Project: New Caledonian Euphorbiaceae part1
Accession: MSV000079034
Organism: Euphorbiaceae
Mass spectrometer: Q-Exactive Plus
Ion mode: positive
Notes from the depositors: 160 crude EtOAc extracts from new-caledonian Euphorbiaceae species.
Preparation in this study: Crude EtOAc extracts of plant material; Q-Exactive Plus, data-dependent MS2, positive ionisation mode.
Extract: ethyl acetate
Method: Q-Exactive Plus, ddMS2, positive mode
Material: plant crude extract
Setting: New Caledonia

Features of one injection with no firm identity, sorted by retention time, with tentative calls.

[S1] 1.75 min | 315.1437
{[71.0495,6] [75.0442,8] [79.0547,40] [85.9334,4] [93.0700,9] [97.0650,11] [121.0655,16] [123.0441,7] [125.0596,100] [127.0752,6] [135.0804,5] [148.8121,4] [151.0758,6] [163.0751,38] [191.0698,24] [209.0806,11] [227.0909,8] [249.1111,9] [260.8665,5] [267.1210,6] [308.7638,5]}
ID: Fragments with one fitting formula: 151.0758 C9H11O2+, 135.0804 C9H11O+, 127.0752 C7H11O2+, 125.0596 C7H9O2+, 123.0441 C7H7O2+, 97.0650 C6H9O+, 93.0700 C7H9+, 79.0547 C6H7+, 75.0442 C3H7O2+, 71.0495 C4H7O+. No confident formula. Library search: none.

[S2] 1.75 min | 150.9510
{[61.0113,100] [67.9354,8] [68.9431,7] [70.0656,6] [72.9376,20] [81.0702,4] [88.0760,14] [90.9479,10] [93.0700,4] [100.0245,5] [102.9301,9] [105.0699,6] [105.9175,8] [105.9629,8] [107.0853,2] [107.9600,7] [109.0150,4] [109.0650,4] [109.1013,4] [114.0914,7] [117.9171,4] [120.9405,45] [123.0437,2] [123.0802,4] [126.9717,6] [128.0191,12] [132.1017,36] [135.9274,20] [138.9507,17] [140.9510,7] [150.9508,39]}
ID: No confident formula. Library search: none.

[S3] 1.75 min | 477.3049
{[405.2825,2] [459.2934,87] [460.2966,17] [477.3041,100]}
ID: No confident formula. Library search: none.

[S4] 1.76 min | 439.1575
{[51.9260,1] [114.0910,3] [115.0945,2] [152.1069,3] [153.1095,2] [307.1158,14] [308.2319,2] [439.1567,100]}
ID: Fragments with one fitting formula: 152.1069 C9H14NO+, 114.0910 C6H12NO+. No confident formula. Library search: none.

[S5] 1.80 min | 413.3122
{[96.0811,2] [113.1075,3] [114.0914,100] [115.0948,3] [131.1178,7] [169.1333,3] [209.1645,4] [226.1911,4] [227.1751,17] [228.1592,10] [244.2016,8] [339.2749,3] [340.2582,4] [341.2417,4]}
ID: Fragments with one fitting formula: 131.1178 C6H15N2O+, 114.0914 C6H12NO+. No confident formula. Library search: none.

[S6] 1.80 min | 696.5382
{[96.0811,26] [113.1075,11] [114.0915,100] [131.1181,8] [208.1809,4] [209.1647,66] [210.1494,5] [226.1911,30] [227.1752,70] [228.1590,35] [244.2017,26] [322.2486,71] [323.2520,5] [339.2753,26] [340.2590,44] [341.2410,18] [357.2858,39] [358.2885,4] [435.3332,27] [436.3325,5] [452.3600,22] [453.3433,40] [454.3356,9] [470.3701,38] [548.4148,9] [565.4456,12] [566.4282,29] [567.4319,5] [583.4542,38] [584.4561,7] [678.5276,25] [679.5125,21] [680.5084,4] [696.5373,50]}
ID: Fragments with one fitting formula: 131.1181 C6H15N2O+, 114.0915 C6H12NO+, 113.1075 C6H13N2+, 96.0811 C6H10N+. No confident formula. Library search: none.

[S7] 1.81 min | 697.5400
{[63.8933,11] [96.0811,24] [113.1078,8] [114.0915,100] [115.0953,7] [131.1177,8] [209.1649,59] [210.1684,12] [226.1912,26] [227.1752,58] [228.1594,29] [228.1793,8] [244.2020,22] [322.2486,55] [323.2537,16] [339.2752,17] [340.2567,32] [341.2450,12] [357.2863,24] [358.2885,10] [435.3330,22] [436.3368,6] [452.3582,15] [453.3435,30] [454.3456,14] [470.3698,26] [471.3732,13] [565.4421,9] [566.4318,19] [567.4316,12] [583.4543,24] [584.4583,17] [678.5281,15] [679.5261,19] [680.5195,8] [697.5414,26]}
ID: Likely formula C36H69N7O6 ([M+H]+, ion C36H70N7O6+). What was isolated is the M+1 isotope of that ion. (p = 0.75)

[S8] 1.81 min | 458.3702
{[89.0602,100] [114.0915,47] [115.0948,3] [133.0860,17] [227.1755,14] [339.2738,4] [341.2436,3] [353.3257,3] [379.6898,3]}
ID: Fragments with one fitting formula: 133.0860 C6H13O3+, 114.0915 C6H12NO+, 89.0602 C4H9O2+. No confident formula. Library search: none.

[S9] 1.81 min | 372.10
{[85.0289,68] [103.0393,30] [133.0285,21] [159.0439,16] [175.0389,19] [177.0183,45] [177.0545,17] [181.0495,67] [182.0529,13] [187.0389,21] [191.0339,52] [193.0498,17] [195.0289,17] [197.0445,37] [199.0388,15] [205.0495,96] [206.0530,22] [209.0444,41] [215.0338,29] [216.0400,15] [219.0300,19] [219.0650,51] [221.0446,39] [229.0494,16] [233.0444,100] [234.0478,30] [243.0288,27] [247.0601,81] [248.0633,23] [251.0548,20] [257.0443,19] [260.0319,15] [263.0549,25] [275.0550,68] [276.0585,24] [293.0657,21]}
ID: Likely formula C16H18O10 ([M+H]+, ion C16H19O10+). What was isolated is the M+1 isotope of that ion. (p = 0.87)

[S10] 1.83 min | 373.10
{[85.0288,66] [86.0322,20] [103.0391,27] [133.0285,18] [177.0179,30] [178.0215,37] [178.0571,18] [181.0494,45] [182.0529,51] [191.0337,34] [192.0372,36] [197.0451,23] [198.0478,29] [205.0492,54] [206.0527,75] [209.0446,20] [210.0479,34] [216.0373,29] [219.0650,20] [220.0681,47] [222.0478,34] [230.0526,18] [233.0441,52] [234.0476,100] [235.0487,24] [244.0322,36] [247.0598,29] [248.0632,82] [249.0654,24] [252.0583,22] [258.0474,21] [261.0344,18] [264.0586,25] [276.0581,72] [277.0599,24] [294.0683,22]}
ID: Likely calcium adduct ion: CaC15H25O6S+. (p = 0.66)

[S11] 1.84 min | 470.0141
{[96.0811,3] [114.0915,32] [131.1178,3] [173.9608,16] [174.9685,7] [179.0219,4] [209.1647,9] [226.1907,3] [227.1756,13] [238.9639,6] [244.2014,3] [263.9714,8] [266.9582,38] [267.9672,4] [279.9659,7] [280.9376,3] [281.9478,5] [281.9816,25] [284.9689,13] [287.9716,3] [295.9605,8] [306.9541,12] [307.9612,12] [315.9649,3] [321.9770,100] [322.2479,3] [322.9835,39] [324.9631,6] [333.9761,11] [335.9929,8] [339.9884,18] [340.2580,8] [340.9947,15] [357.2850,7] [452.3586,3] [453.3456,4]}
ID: Reads as inorganic or metal-containing ion. (p = 0.80)

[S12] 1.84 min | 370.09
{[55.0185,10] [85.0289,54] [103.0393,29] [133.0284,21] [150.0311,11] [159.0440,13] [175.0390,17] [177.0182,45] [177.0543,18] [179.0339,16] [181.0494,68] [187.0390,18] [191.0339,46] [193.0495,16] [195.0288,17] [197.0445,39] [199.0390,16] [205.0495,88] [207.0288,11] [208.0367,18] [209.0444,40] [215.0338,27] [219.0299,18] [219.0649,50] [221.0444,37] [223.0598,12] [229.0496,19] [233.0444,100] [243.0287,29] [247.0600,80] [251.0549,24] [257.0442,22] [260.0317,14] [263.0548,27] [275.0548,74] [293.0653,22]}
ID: Fragments with one fitting formula: 103.0393 C4H7O3+, 85.0289 C4H5O2+. No confident formula. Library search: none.

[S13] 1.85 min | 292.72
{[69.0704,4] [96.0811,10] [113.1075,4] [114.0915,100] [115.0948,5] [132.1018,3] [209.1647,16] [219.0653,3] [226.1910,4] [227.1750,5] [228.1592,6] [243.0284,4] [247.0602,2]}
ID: No confident formula. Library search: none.

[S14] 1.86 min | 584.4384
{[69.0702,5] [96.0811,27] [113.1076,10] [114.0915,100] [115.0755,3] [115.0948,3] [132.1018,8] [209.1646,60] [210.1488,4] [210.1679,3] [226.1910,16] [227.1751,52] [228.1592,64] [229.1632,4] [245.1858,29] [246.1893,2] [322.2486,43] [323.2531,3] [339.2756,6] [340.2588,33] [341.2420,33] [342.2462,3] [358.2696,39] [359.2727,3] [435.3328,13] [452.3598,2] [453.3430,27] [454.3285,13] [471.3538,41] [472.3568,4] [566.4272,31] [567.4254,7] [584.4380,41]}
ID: Fragments with one fitting formula: 132.1018 C6H14NO2+, 114.0915 C6H12NO+, 113.1076 C6H13N2+, 96.0811 C6H10N+. No confident formula. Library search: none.

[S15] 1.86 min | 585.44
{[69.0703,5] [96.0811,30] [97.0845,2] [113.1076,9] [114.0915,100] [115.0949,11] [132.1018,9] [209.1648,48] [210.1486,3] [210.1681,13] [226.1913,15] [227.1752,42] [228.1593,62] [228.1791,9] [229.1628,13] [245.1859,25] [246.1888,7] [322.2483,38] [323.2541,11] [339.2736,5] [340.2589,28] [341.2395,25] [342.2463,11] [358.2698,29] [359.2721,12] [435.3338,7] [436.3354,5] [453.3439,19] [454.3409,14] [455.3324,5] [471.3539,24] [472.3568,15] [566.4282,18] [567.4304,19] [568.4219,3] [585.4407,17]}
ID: Tentatively NCCCCCC(=O)NCCCCCC(=O)NCCCCCC(=O)NCCCCCC(=O)NCCCCCC(=O)O (C30H57N5O6, [M+H]+). What was isolated is the M+1 isotope of that ion. (p = 0.64)

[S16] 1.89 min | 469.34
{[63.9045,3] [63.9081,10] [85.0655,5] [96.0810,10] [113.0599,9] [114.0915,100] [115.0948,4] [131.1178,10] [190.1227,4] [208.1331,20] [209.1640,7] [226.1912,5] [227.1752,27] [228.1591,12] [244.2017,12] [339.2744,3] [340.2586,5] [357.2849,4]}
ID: Fragments with one fitting formula: 131.1178 C6H15N2O+, 114.0915 C6H12NO+, 113.0599 C6H9O2+, 96.0810 C6H10N+. No confident formula. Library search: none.
